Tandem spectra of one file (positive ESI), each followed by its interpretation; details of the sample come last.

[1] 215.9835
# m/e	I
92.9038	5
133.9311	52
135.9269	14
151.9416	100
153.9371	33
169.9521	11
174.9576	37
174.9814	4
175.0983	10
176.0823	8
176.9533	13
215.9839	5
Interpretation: Reads as inorganic or metal-containing ion. RT 6.7 min.

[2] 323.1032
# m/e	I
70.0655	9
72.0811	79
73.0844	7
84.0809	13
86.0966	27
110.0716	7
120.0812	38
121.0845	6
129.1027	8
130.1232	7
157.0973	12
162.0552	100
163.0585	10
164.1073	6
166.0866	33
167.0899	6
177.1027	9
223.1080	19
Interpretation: Composition C18H15N2O4+; not identified further. RT 2.0 min.

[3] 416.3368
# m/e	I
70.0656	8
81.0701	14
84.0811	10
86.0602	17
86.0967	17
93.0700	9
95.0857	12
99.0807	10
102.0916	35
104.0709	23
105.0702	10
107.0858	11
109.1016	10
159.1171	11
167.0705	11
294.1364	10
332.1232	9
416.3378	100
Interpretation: Ranked ion formulas (unconfirmed): C23H46NO5+ (score 0.70, explains 91%). Assuming C23H46NO5+: fragments: 167.0705 C9H11O3+, 159.1171 C12H15+, 109.1016 C8H13+, 107.0858 C8H11+, 105.0702 C8H9+, 104.0709 C4H10NO2+, 102.0916 C5H12NO+, 99.0807 C6H11O+, 95.0857 C7H11+, 93.0700 C7H9+, 86.0967 C5H12N+, 86.0602 C4H8NO+, 84.0811 C5H10N+, 81.0701 C6H9+, 70.0656 C4H8N+. RT 3.4 min.

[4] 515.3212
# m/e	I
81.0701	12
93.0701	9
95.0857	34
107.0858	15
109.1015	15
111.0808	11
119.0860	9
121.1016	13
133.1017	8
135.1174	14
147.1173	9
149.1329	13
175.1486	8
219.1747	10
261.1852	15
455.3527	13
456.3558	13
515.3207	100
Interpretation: Fragments with one fitting formula: 149.1329 C11H17+, 147.1173 C11H15+, 135.1174 C10H15+, 133.1017 C10H13+, 121.1016 C9H13+, 119.0860 C9H11+, 111.0808 C7H11O+, 109.1015 C8H13+, 107.0858 C8H11+, 95.0857 C7H11+, 93.0701 C7H9+, 81.0701 C6H9+. RT 5.3 min.

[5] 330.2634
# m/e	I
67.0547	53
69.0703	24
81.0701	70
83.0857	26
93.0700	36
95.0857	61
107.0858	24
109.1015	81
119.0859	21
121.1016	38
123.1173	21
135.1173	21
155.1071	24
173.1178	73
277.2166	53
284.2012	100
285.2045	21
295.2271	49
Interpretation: C18H36NO4+; most likely C18H32O4 as [M+NH4]+. No structure assigned. RT 5.0 min.
Annotated peaks: m/z 295.2271 C18H31O3+ (loss of H2O + NH3); m/z 277.2166 C18H29O2+ (loss of 2 H2O + NH3); m/z 173.1178 C9H17O3+; m/z 155.1071 C9H15O2+; m/z 135.1173 C10H15+; m/z 123.1173 C9H15+; m/z 121.1016 C9H13+; m/z 119.0859 C9H11+; m/z 109.1015 C8H13+; m/z 107.0858 C8H11+; m/z 95.0857 C7H11+; m/z 93.0700 C7H9+; m/z 83.0857 C6H11+; m/z 81.0701 C6H9+; m/z 69.0703 C5H9+; m/z 67.0547 C5H7+

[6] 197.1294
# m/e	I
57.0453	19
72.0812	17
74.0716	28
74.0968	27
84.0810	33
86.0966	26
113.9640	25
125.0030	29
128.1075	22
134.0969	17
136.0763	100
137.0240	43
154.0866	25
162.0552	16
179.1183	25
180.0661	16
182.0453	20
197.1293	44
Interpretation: Precursor loses H2O to 179.1183. Fragments with one fitting formula: 154.0866 C8H12NO2+, 136.0763 C8H10NO+, 134.0969 C9H12N+, 128.1075 C7H14NO+, 86.0966 C5H12N+, 84.0810 C5H10N+, 74.0968 C4H12N+, 74.0716 C2H8N3+, 72.0812 C4H10N+, 57.0453 C2H5N2+. Often a marker: 136.0763 (tyrosine immonium), 86.0966 (leucine or isoleucine immonium), 84.0810 (lysine or pipecolate immonium); isomers are possible. RT 1.0 min.

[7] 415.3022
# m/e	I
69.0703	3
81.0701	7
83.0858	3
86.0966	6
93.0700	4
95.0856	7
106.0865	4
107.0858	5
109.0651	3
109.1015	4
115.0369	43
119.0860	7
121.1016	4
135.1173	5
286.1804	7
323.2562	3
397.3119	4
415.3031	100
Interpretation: Fragments with one fitting formula: 135.1173 C10H15+, 121.1016 C9H13+, 119.0860 C9H11+, 109.1015 C8H13+, 109.0651 C7H9O+, 107.0858 C8H11+, 106.0865 C4H12NO2+, 95.0856 C7H11+, 93.0700 C7H9+, 86.0966 C5H12N+, 83.0858 C6H11+, 81.0701 C6H9+, 69.0703 C5H9+. RT 5.2 min.

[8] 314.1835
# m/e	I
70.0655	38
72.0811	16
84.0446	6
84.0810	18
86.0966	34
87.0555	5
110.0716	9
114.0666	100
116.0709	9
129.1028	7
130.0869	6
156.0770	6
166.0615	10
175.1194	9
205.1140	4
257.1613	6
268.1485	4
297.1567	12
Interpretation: Ranked ion formulas (unconfirmed): C13H24N5O4+ (score 0.72, explains 91%). Top candidate: [M+H]+ of C13H23N5O4. Assuming C13H24N5O4+: peaks explained: 297.1567 C13H21N4O4+, 257.1613 C11H21N4O3+, 175.1194 C6H15N4O2+, 166.0615 C7H8N3O2+, 156.0770 C6H10N3O2+, 130.0869 C6H12NO2+, 129.1028 C6H13N2O+, 114.0666 C4H8N3O+, 110.0716 C5H8N3+, 87.0555 C3H7N2O+, 86.0966 C5H12N+, 84.0810 C5H10N+, 84.0446 C4H6NO+, 72.0811 C4H10N+, 70.0655 C4H8N+. Precursor loses NH3 to 297.1567. RT 0.7 min.

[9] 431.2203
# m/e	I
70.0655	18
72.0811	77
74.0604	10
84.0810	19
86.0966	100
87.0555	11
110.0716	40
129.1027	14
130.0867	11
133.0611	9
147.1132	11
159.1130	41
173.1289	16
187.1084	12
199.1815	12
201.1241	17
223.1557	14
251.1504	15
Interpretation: Ranked ion formulas (unconfirmed): C19H32N6NaO2S+ (score 0.22, explains 100%). Fragments with one fitting formula: 173.1289 C8H17N2O2+, 159.1130 C7H15N2O2+, 147.1132 C6H15N2O2+, 130.0867 C6H12NO2+, 129.1027 C6H13N2O+, 110.0716 C5H8N3+, 87.0555 C3H7N2O+, 86.0966 C5H12N+, 84.0810 C5H10N+, 74.0604 C3H8NO+, 72.0811 C4H10N+, 70.0655 C4H8N+. Often a marker: 110.0716 (histidine immonium), 86.0966 (leucine or isoleucine immonium), 84.0810 (lysine or pipecolate immonium); isomers are possible. RT 1.2 min.

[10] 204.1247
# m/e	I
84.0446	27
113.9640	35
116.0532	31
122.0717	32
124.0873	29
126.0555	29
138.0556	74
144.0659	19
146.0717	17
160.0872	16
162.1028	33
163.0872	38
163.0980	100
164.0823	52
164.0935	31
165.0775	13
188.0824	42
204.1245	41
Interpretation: Composition C10H14N5+; not identified further. This ion alone may not settle the call. RT 7.0 min.

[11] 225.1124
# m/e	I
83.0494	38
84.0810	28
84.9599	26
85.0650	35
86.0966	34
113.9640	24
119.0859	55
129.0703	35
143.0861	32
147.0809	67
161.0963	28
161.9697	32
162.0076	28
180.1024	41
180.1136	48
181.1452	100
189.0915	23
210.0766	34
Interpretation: Precursor loses 2 H2O to 189.0915, CH2O2 + H2O to 161.0963. Fragments with one fitting formula: 119.0859 C9H11+, 86.0966 C5H12N+, 85.0650 C5H9O+, 84.0810 C5H10N+, 83.0494 C5H7O+. Often a marker: 86.0966 (leucine or isoleucine immonium), 84.0810 (lysine or pipecolate immonium); isomers are possible. RT 1.4 min.

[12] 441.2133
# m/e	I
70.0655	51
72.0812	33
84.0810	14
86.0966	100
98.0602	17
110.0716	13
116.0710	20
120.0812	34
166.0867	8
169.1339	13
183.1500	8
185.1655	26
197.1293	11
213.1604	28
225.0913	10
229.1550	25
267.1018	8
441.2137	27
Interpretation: Ranked ion formulas (unconfirmed): C23H29N4O5+ (score 0.40, explains 100%). Fragments with one fitting formula: 169.1339 C9H17N2O+, 120.0812 C8H10N+, 116.0710 C5H10NO2+, 110.0716 C5H8N3+, 98.0602 C5H8NO+, 86.0966 C5H12N+, 84.0810 C5H10N+, 72.0812 C4H10N+, 70.0655 C4H8N+. Often a marker: 120.0812 (phenylalanine immonium), 86.0966 (leucine or isoleucine immonium), 70.0655 (proline immonium); isomers are possible. RT 2.6 min.

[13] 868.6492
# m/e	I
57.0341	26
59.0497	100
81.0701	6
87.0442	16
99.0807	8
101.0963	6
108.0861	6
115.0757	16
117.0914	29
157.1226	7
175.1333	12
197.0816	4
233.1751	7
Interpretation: Fragments with one fitting formula: 157.1226 C9H17O2+, 117.0914 C6H13O2+, 115.0757 C6H11O2+, 101.0963 C6H13O+, 99.0807 C6H11O+, 87.0442 C4H7O2+, 81.0701 C6H9+, 59.0497 C3H7O+, 57.0341 C3H5O+. RT 7.1 min.

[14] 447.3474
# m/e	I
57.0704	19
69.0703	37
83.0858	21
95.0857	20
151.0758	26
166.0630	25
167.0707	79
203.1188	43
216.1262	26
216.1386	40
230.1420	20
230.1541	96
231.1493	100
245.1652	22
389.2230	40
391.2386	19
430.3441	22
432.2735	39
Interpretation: Ion formula probably C28H47O4+. Some main peaks are unassigned, so the spectrum may be mixed. RT 5.8 min.

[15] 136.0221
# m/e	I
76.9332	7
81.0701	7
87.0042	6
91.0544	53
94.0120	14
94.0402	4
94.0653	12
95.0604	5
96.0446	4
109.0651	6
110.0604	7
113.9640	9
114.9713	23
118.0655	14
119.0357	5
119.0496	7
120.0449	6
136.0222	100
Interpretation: Ion formula probably C7H6NS+. This spectrum alone may not be enough to confirm it. RT 8.7 min.

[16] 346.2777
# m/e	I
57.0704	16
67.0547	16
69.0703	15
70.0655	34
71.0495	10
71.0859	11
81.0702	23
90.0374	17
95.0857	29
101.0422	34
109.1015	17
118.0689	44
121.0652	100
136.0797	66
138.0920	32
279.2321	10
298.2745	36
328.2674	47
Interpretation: C19H40NO2S+; most likely C19H39NO2S as [M+H]+. No structure assigned. RT 5.5 min.
Annotated peaks: m/z 328.2674 C19H38NOS+ (loss of H2O); m/z 298.2745 C18H36NO2+ (loss of CH4S); m/z 138.0920 C8H12NO+; m/z 136.0797 C5H14NOS+; m/z 121.0652 C8H9O+; m/z 118.0689 C5H12NS+; m/z 109.1015 C8H13+; m/z 101.0422 C5H9S+; m/z 95.0857 C7H11+; m/z 90.0374 C3H8NS+; m/z 81.0702 C6H9+; m/z 71.0859 C5H11+; m/z 71.0495 C4H7O+; m/z 70.0655 C4H8N+; m/z 69.0703 C5H9+; m/z 67.0547 C5H7+; m/z 57.0704 C4H9+

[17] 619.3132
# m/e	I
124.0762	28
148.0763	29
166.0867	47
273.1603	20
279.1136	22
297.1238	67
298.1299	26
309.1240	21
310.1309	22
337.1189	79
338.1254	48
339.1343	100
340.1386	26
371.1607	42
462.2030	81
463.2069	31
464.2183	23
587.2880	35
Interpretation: Precursor loses CH4O to 587.2880. Fragments with one fitting formula: 124.0762 C7H10NO+. RT 4.0 min.

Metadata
Organism: Mus musculus
Acquired on: Q-Exactive
Sample: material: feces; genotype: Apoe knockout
Data set: ApoEKO IHC mousegut
MassIVE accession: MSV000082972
